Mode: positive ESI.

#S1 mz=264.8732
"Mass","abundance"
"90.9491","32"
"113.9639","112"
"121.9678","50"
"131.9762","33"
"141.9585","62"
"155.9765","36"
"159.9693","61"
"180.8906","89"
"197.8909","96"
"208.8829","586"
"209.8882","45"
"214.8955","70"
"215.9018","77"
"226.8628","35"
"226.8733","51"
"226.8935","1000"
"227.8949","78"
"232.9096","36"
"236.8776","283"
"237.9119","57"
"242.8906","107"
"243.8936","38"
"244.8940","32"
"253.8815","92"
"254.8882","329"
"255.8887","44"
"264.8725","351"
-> Likely inorganic or metal-containing ion. Retention 0.6 min.

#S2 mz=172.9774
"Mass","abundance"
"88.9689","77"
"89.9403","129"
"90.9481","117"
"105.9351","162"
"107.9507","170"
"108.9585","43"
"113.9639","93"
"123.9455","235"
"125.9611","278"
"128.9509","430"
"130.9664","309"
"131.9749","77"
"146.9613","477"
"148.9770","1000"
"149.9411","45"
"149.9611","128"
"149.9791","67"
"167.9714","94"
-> Likely inorganic or metal-containing ion. Retention 0.6 min.

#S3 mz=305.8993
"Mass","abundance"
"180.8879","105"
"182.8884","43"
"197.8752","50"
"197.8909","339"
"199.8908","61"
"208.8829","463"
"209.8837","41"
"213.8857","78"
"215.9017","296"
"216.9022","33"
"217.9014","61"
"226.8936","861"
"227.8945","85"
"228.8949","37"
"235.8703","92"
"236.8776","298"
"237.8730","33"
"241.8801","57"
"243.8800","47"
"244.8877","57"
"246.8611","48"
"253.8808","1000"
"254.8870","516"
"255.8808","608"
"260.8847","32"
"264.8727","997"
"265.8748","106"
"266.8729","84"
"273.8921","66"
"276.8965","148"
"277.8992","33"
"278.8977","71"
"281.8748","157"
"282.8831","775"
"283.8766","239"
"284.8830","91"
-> Likely inorganic or metal-containing ion. Retention 0.6 min.

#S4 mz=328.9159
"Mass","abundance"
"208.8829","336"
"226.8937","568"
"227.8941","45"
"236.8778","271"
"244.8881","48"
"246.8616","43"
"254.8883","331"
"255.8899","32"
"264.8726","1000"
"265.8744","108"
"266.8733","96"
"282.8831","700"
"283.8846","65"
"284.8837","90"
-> Likely inorganic or metal-containing ion. Retention 0.6 min.

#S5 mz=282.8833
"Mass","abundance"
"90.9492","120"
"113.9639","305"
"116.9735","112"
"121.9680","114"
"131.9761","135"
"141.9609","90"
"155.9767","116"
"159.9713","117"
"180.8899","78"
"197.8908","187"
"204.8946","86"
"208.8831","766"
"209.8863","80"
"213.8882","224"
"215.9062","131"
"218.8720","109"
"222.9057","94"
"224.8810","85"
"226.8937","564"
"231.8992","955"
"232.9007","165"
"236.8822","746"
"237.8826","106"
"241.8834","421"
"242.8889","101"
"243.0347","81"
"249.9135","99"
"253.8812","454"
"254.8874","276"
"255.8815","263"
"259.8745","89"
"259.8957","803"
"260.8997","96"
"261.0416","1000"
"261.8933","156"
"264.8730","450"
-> Likely inorganic or metal-containing ion. Retention 0.6 min.

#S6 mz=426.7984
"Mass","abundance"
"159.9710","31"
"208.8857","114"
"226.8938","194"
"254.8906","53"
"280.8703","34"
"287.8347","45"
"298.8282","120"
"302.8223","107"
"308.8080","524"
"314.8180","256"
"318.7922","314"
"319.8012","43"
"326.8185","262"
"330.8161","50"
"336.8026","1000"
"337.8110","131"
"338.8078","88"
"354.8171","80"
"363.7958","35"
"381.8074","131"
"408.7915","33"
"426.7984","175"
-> Likely inorganic or metal-containing ion. Retention 0.6 min.

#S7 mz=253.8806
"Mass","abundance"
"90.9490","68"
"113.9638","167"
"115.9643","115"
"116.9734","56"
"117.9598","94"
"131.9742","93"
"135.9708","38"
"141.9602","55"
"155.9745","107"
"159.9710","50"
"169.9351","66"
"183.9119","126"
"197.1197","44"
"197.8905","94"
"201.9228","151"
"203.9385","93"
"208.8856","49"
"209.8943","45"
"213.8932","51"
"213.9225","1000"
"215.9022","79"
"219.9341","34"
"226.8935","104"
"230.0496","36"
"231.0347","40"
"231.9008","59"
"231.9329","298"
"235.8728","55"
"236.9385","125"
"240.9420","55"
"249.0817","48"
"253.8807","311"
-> Likely inorganic or metal-containing ion. Retention 0.6 min.

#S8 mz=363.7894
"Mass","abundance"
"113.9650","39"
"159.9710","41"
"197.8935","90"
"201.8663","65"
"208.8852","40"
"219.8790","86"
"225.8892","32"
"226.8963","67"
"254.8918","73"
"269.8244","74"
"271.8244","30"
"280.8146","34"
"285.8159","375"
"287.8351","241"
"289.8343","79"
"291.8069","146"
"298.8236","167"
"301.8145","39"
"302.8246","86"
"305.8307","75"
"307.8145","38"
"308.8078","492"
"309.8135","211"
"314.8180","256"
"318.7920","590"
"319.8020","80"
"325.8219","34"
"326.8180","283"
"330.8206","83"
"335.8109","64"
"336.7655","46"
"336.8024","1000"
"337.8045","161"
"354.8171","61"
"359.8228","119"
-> Likely inorganic or metal-containing ion. Retention 0.6 min.

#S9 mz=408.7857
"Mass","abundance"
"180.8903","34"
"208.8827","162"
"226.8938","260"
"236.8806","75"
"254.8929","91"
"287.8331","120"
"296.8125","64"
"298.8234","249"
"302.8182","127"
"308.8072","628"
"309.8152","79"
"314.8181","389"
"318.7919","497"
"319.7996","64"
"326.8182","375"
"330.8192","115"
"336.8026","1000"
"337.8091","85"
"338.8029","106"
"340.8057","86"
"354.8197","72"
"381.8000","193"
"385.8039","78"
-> Likely inorganic or metal-containing ion. Retention 0.6 min.

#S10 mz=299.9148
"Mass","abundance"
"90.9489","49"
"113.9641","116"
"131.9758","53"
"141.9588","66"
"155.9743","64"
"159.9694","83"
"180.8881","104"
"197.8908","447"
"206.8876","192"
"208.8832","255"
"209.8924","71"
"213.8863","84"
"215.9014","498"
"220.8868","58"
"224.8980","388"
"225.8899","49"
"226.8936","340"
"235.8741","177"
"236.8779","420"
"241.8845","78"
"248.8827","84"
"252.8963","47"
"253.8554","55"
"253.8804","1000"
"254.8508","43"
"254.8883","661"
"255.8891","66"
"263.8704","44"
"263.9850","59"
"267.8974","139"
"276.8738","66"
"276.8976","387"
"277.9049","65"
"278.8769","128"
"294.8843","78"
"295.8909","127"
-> Likely inorganic or metal-containing ion. Retention 0.6 min.

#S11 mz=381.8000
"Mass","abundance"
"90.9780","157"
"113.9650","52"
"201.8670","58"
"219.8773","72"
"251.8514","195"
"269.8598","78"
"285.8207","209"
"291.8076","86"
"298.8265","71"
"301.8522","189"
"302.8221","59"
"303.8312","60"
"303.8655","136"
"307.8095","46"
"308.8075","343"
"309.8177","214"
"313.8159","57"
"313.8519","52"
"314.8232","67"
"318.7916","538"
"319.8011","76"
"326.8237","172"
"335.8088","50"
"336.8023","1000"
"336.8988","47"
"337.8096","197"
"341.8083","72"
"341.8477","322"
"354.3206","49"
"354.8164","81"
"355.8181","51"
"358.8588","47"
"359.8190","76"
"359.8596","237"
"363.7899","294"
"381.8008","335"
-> Likely inorganic or metal-containing ion. Retention 0.6 min.

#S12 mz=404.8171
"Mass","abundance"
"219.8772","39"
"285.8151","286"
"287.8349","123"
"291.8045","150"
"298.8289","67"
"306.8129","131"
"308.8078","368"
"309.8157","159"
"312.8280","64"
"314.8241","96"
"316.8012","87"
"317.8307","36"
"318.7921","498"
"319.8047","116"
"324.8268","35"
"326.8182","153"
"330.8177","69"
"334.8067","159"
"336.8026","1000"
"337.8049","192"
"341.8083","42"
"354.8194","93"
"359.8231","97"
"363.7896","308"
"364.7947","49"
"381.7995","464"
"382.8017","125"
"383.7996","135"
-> Likely inorganic or metal-containing ion. Retention 0.6 min.

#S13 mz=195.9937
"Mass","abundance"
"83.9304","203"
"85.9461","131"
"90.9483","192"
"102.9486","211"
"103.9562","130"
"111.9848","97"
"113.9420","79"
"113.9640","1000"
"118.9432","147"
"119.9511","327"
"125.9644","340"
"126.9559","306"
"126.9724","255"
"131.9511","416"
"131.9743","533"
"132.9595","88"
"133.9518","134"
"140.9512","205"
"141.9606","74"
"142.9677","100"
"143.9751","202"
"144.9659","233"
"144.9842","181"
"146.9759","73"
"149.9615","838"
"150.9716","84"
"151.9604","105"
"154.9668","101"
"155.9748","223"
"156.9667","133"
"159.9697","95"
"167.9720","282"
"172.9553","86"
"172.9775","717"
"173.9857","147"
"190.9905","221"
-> Likely inorganic or metal-containing ion. Retention 0.6 min.

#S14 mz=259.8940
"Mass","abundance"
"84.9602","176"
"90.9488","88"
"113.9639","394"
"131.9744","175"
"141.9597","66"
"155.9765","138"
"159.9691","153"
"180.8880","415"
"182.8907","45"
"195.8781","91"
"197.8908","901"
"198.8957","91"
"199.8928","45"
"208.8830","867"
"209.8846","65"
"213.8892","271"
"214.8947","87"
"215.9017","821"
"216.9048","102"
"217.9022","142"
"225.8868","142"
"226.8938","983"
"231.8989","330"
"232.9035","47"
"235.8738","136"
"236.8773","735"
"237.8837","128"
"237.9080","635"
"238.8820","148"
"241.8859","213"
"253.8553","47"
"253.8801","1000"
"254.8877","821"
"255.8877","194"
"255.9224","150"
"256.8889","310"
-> Likely inorganic or metal-containing ion. Retention 0.6 min.

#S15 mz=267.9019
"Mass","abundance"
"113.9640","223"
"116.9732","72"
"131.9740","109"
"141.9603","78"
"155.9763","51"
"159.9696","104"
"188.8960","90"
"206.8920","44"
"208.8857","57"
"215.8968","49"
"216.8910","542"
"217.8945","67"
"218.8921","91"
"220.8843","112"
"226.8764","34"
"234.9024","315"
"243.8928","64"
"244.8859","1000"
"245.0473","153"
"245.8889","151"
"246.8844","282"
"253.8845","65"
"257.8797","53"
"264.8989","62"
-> Likely inorganic or metal-containing ion. Retention 0.6 min.

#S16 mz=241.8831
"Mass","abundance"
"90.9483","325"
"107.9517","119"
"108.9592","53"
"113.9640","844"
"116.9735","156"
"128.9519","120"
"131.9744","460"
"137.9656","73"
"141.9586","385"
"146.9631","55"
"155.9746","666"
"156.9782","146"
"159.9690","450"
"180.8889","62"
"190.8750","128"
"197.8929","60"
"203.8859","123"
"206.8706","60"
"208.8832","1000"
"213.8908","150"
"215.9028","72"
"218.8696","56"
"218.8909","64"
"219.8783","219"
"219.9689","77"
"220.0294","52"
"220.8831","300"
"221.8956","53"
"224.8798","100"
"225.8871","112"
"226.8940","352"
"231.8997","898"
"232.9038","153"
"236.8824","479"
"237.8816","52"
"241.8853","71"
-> Likely inorganic or metal-containing ion. Retention 0.6 min.

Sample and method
MS platform: Q Exactive
Sample metadata: run type: blank
Dataset: MS Human Habitat Group 4
